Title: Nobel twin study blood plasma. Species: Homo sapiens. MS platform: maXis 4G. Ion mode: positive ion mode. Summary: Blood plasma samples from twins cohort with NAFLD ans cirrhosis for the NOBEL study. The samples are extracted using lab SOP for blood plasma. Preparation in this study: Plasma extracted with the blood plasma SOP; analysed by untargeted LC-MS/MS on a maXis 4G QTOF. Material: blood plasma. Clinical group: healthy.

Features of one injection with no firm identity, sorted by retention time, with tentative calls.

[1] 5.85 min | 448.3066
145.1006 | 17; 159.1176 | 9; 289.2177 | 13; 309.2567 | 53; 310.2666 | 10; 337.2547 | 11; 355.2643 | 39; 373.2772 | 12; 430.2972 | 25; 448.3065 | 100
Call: C26H42NO5+; most likely C26H41NO5 as [M+H]+. No structure assigned. A better scan would help confirm this.
Chance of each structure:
- CC(CCC(=O)NCC(=O)O)C1CCC2C3CCC4CC(O)CCC4(C)C3CC(=O)C12C as [M+H]+ (in silico) 0.07
- 7-oxo-glycolithocholate, CC(CCC(=O)NCC(=O)O)C1CCC2C3C(=O)CC4CC(O)CCC4(C)C3CCC12C as [M+H]+ 0.05
- glycohyocholic acid, CC(CCC(=O)NCC(=O)O)C1CCC2C3C(O)C(O)C4CC(O)CCC4(C)C3CCC12C as [M+H-H2O]+ 0.03
- none of these 0.85
Assigned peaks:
- m/z 448.3065 C26H42NO5+ precursor
- m/z 355.2643 C24H35O2+
- m/z 309.2567 C23H33+
- m/z 159.1176 C12H15+
- m/z 145.1006 C11H13+

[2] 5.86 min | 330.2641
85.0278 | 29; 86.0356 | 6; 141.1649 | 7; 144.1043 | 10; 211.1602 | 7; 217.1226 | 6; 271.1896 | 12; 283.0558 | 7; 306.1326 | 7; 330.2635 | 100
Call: Ion formula C18H36NO4+; adduct and structure open.

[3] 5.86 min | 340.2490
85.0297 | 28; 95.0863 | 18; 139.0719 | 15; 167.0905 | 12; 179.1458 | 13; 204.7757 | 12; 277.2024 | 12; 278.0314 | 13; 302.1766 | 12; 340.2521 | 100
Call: No formula scored well. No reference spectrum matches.

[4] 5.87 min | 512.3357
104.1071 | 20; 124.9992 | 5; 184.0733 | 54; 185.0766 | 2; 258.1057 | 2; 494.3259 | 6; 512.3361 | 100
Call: A weak lead: LPC 16:0;O, C24H50NO8P, [M+H]+.
Assigned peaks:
- m/z 512.3361 C24H51NO8P+ precursor
- m/z 184.0733 C5H15NO4P+
- m/z 124.9992 C2H6O4P+
- m/z 104.1071 C5H14NO+

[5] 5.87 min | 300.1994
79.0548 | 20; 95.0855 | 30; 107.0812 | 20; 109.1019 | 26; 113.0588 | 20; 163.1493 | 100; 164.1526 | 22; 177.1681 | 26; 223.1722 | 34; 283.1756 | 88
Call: Tentative composition C16H30NO2S+. A better scan would help confirm this.

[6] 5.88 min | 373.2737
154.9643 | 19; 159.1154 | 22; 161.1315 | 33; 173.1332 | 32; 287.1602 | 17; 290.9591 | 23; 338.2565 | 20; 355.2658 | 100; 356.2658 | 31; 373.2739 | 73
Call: Tentative composition C24H37O3+. Some main peaks are unassigned, so the spectrum may be mixed.

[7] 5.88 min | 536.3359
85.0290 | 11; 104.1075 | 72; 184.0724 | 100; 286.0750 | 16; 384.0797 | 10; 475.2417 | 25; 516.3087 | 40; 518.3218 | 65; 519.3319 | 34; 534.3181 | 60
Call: Tentative composition C26H51NO8P+. Likely class: Glycerophospholipids.
Assigned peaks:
- m/z 518.3218 C26H49NO7P+
- m/z 184.0724 C5H15NO4P+
- m/z 104.1075 C5H14NO+
- m/z 85.0290 C4H5O2+

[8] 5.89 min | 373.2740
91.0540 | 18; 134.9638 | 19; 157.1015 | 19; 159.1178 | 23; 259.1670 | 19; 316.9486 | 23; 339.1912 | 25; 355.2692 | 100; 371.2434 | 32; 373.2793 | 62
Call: By mass alone: 157.1015 C12H13+, 91.0540 C7H7+. No formula scored well. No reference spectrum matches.

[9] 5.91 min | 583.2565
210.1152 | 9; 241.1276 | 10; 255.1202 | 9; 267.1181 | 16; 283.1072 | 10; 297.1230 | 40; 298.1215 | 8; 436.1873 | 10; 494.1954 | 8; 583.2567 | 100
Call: Tentative composition C33H35N4O6+.
Assigned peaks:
- m/z 583.2567 C33H35N4O6+ precursor
- m/z 494.1954 C31H28NO5+
- m/z 436.1873 C24H26N3O5+
- m/z 297.1230 C17H17N2O3+
- m/z 283.1072 C16H15N2O3+
- m/z 255.1202 C11H17N3O4+•
- m/z 210.1152 C14H14N2+•

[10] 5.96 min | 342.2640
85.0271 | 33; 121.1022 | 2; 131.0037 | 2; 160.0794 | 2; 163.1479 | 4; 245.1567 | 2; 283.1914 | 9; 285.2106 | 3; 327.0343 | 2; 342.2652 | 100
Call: Ion formula C19H36NO4+; adduct and structure open. A better scan would help confirm this.

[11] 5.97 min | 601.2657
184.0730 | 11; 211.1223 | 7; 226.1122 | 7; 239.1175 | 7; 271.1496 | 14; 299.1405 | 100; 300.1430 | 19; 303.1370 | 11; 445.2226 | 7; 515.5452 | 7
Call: Tentative composition C33H37N4O7+. Likely class: Tetrapyrroles and derivatives.
Assigned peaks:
- m/z 303.1370 C21H19O2+
- m/z 299.1405 C20H17N3+•
- m/z 271.1496 C9H23N2O7+
- m/z 239.1175 C15H15N2O+
- m/z 211.1223 C14H15N2+
- m/z 184.0730 C9H12O4+•

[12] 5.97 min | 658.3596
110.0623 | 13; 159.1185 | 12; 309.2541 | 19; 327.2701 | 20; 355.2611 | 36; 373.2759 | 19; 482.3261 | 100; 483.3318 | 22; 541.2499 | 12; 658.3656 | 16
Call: Tentative composition C36H52NO10+.

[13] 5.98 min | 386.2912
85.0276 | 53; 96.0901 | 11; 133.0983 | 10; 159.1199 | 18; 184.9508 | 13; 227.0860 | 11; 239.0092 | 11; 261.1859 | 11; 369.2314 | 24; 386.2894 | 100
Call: Tentative composition C21H40NO5+. A better scan would help confirm this.

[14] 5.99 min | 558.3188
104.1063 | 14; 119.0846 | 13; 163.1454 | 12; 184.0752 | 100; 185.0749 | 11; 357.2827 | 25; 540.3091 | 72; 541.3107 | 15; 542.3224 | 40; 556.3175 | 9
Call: C28H49NO8P+; most likely C28H48NO8P as [M+H]+. No structure assigned. Likely class: Glycerophospholipids.
Assigned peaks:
- m/z 540.3091 C28H47NO7P+
- m/z 184.0752 C12H10NO+
- m/z 119.0846 C9H11+
- m/z 104.1063 C5H14NO+

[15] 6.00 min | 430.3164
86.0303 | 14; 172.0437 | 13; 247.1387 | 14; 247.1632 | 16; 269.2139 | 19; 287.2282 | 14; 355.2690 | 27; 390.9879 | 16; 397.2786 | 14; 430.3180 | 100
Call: Tentative composition C23H44NO6+. A better scan would help confirm this. Some main peaks are unassigned, so the spectrum may be mixed.

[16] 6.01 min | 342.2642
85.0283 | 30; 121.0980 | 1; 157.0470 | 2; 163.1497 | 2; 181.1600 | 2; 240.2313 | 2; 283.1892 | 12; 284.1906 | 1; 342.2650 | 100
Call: Ion formula C19H36NO4+; adduct and structure open. A better scan would help confirm this.
Assigned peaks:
- m/z 342.2650 C19H36NO4+ precursor
- m/z 283.1892 C16H27O4+
- m/z 240.2313 C15H30NO+
- m/z 85.0283 C4H5O2+

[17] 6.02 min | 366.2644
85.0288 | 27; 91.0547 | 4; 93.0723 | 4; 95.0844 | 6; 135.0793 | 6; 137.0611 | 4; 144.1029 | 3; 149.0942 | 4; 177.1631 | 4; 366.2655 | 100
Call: Tentative composition C21H36NO4+.

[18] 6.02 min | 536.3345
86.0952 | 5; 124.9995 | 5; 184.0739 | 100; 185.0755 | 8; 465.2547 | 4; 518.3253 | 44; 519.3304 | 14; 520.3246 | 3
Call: C26H51NO8P+; most likely C26H50NO8P as [M+H]+. No structure assigned. Likely class: Glycerophospholipids.
Assigned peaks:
- m/z 518.3253 C26H49NO7P+
- m/z 184.0739 C5H15NO4P+
- m/z 124.9995 C2H6O4P+

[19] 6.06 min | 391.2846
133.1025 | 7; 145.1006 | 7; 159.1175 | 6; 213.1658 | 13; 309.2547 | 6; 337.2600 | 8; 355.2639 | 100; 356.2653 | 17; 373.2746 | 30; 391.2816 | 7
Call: [M+H-H2O]+ of C24H40O5; probably cholic acid, CC(CCC(=O)O)C1CCC2C3C(O)CC4CC(O)CCC4(C)C3CC(O)C12C or a near isomer. Likely class: Steroids and steroid derivatives.
Chance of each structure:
- cholic acid, CC(CCC(=O)O)C1CCC2C3C(O)CC4CC(O)CCC4(C)C3CC(O)C12C as [M+H-H2O]+ 0.26
- CC(CCC(=O)O)C1CCC2C3CCC4CC(O)CCC4(C)C34OC4CC12C as [M+H]+ 0.04
- 3beta-Hydroxy-11-oxo-5beta-cholan-24-oic Acid, CC(CCC(=O)O)C1CCC2C3CCC4CC(O)CCC4(C)C3C(=O)CC12C as [M+H]+ 0.04
- CC(CCC(=O)O)C1CCC2C3C(O)CC4CC(O)CCC4(C)C3C(O)CC12C as [M+H-H2O]+ 0.04
- 3alpha,12alpha,15alpha-Trihydroxy-5beta-cholan-24-oic Acid, CC(CCC(=O)O)C1CC(O)C2C3CCC4CC(O)CCC4(C)C3CC(O)C12C as [M+H-H2O]+ 0.04
- none of these 0.58
Assigned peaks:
- m/z 391.2816 C24H39O4+ precursor
- m/z 373.2746 C24H37O3+
- m/z 355.2639 C24H35O2+
- m/z 159.1175 C12H15+
- m/z 145.1006 C11H13+

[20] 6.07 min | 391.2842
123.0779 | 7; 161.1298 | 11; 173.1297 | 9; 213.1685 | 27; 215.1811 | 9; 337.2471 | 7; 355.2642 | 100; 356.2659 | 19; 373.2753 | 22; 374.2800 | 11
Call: C24H39O4+; most likely C24H38O4 as [M+H]+. No structure assigned. Likely class: Steroids and steroid derivatives.
Assigned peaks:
- m/z 355.2642 C24H35O2+

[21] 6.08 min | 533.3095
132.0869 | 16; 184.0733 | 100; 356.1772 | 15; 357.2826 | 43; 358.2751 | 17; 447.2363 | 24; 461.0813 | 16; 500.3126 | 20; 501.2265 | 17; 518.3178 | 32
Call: No formula scored well. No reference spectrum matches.

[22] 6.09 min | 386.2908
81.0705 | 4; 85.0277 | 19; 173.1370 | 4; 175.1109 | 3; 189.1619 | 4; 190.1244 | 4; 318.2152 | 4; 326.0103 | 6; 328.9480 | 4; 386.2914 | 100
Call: Ion formula C21H40NO5+; adduct and structure open. A better scan would help confirm this.

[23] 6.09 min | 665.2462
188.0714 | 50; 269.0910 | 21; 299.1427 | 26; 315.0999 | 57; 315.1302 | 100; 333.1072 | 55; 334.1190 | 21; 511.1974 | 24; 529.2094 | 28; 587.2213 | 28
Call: No formula scored well. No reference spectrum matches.

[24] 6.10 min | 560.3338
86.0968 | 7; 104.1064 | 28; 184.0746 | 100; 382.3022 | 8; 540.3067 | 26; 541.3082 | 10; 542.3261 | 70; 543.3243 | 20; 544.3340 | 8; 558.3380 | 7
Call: Tentative composition C28H51NO8P+.

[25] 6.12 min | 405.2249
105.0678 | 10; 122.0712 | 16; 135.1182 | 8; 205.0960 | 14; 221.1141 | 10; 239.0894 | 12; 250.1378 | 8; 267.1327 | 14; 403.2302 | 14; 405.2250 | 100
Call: Tentative composition C21H34NaO6+. A better scan would help confirm this.

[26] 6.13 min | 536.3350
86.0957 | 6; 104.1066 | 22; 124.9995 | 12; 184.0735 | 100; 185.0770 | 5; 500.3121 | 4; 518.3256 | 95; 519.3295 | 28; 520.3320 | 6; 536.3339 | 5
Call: C26H51NO8P+; most likely C26H50NO8P as [M+H]+. No structure assigned. Likely class: Glycerophospholipids.
Assigned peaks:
- m/z 536.3339 C26H51NO8P+ precursor
- m/z 518.3256 C26H49NO7P+
- m/z 500.3121 C26H47NO6P+
- m/z 184.0735 C5H15NO4P+
- m/z 124.9995 C2H6O4P+
- m/z 104.1066 C5H14NO+
- m/z 86.0957 C5H12N+

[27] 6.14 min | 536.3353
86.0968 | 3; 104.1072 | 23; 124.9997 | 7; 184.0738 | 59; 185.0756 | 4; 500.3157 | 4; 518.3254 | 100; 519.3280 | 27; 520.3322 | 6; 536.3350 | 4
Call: C26H51NO8P+; most likely C26H50NO8P as [M+H]+. No structure assigned. Likely class: Glycerophospholipids.
Assigned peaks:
- m/z 536.3350 C26H51NO8P+ precursor
- m/z 518.3254 C26H49NO7P+
- m/z 184.0738 C5H15NO4P+
- m/z 124.9997 C2H6O4P+
- m/z 104.1072 C5H14NO+

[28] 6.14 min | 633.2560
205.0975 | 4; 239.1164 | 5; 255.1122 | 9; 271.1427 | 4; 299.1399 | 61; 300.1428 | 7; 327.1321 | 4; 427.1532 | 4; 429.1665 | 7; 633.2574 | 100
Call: Tentative composition C33H37N4O9+.
Assigned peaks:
- m/z 633.2574 C33H37N4O9+ precursor
- m/z 429.1665 C22H25N2O7+
- m/z 427.1532 C27H23O5+
- m/z 299.1399 C17H19N2O3+
- m/z 255.1122 C15H15N2O2+
- m/z 205.0975 C11H13N2O2+

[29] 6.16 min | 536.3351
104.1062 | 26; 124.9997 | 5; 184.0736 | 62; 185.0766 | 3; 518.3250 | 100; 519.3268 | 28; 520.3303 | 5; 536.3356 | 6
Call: C26H51NO8P+; most likely C26H50NO8P as [M+H]+. No structure assigned. Likely class: Glycerophospholipids.
Assigned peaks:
- m/z 536.3356 C26H51NO8P+ precursor
- m/z 518.3250 C26H49NO7P+
- m/z 184.0736 C5H15NO4P+
- m/z 124.9997 C2H6O4P+
- m/z 104.1062 C5H14NO+

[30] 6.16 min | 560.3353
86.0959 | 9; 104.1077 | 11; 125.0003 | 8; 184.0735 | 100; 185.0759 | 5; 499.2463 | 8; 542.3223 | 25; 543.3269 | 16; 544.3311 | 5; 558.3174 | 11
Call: Likely the lipid LPC 20:4;O (C28H50NO8P, [M+H]+).
Assigned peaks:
- m/z 542.3223 C28H49NO7P+
- m/z 184.0735 C5H15NO4P+
- m/z 125.0003 C2H6O4P+
- m/z 104.1077 C5H14NO+
- m/z 86.0959 C5H12N+
